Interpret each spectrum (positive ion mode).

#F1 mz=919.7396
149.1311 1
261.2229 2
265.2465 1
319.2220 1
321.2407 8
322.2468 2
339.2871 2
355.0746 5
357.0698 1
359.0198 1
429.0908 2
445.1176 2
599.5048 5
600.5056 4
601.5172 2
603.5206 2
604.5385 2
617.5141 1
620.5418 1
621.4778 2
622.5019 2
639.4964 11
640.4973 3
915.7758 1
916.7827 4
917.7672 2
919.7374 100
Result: Likely siloxane background ion. This scan alone may not settle the call. Confidence 0.93. Eluted at 11.4 min.

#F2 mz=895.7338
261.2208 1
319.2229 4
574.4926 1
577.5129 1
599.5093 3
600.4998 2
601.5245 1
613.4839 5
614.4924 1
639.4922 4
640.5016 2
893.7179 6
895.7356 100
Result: Tentative composition C55H100NaO7+. Eluted at 11.1 min.

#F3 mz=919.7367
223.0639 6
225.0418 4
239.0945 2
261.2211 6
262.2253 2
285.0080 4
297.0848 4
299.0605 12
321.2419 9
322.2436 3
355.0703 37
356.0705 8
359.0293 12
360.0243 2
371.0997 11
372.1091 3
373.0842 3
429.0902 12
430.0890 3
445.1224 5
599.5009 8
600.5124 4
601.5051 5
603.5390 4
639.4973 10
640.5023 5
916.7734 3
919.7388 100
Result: Likely siloxane background ion. Confidence 0.95. Eluted at 11.4 min.

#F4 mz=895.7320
95.0858 1 C7H11+
245.2275 1 C18H29+
263.2315 2
319.2269 7 C20H31O3+
337.2764 5
338.2921 1
573.4872 2
575.4886 1 C33H67O7+
577.5300 3 C39H70NaO+
599.5044 5 C39H67O4+
600.4551 1
600.5194 2
613.4844 5 C39H65O5+
614.4792 2
617.5135 3
618.5190 1
637.4818 1 C39H66NaO5+
639.4973 6 C39H68NaO5+
640.4968 2
893.7217 15
895.7365 100 C55H100NaO7+ precursor
Result: Tentative composition C55H100NaO7+. Confidence 0.89. Eluted at 11.6 min.

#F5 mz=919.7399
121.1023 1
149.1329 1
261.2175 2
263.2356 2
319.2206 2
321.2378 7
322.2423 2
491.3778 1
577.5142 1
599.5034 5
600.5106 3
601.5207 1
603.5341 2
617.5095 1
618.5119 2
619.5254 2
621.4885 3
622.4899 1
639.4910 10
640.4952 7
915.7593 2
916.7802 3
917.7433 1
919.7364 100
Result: Likely siloxane background ion. This scan alone may not settle the call. Confidence 0.93. Eluted at 11.5 min.

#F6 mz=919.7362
95.0861 1 C7H11+
279.2328 1 C18H31O2+
319.2236 14 C18H32NaO3+
320.2259 3
599.5025 1
601.5208 2 C39H69O4+
602.5246 2
603.5226 1 C35H71O7+
617.5327 1 C36H73O7+
618.5263 1
623.5061 1 C41H67O4+
625.5170 1
637.4801 5
638.4800 1
639.4964 6
640.5040 4
641.5004 1
919.7377 100 C57H100NaO7+ precursor
Result: Tentative composition C57H100NaO7+. Eluted at 12.2 min.

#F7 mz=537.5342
281.2945 12 C18H37N2+
282.2793 100 C18H36NO+
283.2819 21
299.3060 18 C18H39N2O+
300.3109 7
Result: Tentatively N-[2-(hexadecanoylamino)ethyl]hexadecanamide, CCCCCCCCCCCCCCCC(=O)NCCNC(=O)CCCCCCCCCCCCCCC or a related isomer (C34H68N2O2, [M+H]+). Confidence 0.68. Eluted at 11.9 min.
Possible structures for C34H68N2O2 [M+H]+ (probability): N-[2-(hexadecanoylamino)ethyl]hexadecanamide, CCCCCCCCCCCCCCCC(=O)NCCNC(=O)CCCCCCCCCCCCCCC: 68% | not listed: 32%

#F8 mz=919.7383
261.2186 1 C16H30NaO+
319.2256 11
320.2291 2
321.2361 1
355.1650 1
601.5179 1
602.5233 1
604.5405 1
616.4977 1
623.5016 1
637.4784 6 C39H66NaO5+
638.4905 2
639.4954 4
640.5038 3
919.7376 100 C57H100NaO7+ precursor
Result: Tentative composition C57H100NaO7+. Eluted at 12.3 min.

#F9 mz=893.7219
163.1470 1
263.2365 1 C18H31O+
319.2246 13 C18H32NaO3+
320.2271 3
575.5020 2
576.5092 1
597.4891 1 C39H65O4+
599.5039 1
601.5151 1 C37H70NaO4+
613.4840 5 C39H65O5+
614.4850 2
615.4958 2
616.4991 2
617.5119 1
637.4844 7
638.4819 3
639.4918 1
640.4991 1
893.7225 100 C55H98NaO7+ precursor
Result: Tentative composition C55H98NaO7+. Eluted at 12.2 min.

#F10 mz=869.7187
175.1317 2
319.2214 4
551.5073 2
552.5128 2
573.4909 12 C37H65O4+
574.4947 4
575.5033 7
576.5071 5
589.4891 2
601.5210 16 C39H69O4+
602.5034 3
613.4738 5
614.4774 2
867.7082 20
869.7216 100 C53H98NaO7+ precursor
Result: Tentative composition C53H98NaO7+. Confidence 0.81. Eluted at 10.8 min.

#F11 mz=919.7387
261.2233 2
265.2646 2
319.2249 13 C18H32NaO3+
599.5051 4 C39H67O4+
600.5063 2
601.5187 1
603.5364 3 C39H71O4+
604.5306 2
623.5017 2
637.4721 5
638.4821 2
639.4978 11
640.4965 3
919.7397 100 C57H100NaO7+ precursor
Result: Tentative composition C57H100NaO7+. Eluted at 12.1 min.

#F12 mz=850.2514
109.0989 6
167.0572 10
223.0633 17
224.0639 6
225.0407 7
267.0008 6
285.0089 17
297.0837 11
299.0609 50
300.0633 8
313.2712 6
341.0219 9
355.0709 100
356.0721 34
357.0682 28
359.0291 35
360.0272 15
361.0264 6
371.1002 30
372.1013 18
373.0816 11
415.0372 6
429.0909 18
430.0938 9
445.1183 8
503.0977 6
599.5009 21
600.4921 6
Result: Likely siloxane background ion. Confidence 0.95. Eluted at 11.0 min.

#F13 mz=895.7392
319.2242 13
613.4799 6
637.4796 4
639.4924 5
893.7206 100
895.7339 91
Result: Tentative composition C55H100NaO7+. Eluted at 11.9 min.

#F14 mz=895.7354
109.1012 2 C8H13+
123.1167 2 C9H15+
149.1337 1
263.2435 1
319.2249 12 C18H32NaO3+
320.2252 2
337.2776 3
338.2765 2
577.5224 3
578.5225 1
599.5032 4
600.5005 2
613.4799 2
614.4763 2
617.5126 4
618.5188 3
637.4692 1
639.4966 5 C39H68NaO5+
640.5071 1
893.7205 17
895.7361 100 C55H100NaO7+ precursor
Result: Tentative composition C55H100NaO7+. Confidence 0.89. Eluted at 11.7 min.

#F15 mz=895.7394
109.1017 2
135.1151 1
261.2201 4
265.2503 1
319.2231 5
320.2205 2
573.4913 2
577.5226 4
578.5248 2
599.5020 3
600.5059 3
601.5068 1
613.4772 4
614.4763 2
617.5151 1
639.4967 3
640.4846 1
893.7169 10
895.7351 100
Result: Tentative composition C55H100NaO7+. This scan alone may not settle the call. Eluted at 11.1 min.

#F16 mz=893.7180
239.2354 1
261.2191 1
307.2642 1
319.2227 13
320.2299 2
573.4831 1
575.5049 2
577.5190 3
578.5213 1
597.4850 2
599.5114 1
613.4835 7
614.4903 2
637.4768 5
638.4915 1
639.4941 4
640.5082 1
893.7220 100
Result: Tentative composition C55H98NaO7+. Eluted at 12.0 min.

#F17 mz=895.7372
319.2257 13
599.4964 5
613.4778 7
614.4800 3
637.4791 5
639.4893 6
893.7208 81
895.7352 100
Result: Tentative composition C55H100NaO7+. Eluted at 11.9 min.

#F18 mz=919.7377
123.1167 1 C9H15+
319.2238 11 C18H32NaO3+
320.2266 2
599.5032 1
601.5145 1 C37H70NaO4+
602.5219 1
603.5357 1 C39H71O4+
615.5137 1 C41H68NaO2+
623.5017 1
624.4988 1
637.4771 5
638.4852 2 C39H67NaO5+•
639.4952 4 C39H68NaO5+
640.4998 3
919.7379 100 C57H100NaO7+ precursor
Result: Tentative composition C57H100NaO7+. Eluted at 12.3 min.

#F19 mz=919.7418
261.2239 3
263.2345 1 C16H32NaO+
265.2506 2 C16H34NaO+
301.2163 2 C20H29O2+
319.2234 11 C18H32NaO3+
320.2244 2
321.2399 2 C18H34NaO3+
599.5067 3 C39H67O4+
601.5198 3
602.5221 1
603.5316 5 C37H72NaO4+
617.5212 2
623.4986 2 C39H68NaO4+
637.4778 5 C39H66NaO5+
638.4807 1
639.4946 10 C39H68NaO5+
640.4888 3
641.5034 2
919.7358 100 C57H100NaO7+ precursor
Result: Tentative composition C57H100NaO7+. Eluted at 12.1 min.

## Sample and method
MS platform: maXis
Method: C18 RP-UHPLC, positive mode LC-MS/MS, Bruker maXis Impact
Run type: blank
Study: GFOP - Food - Plate22 grain complex
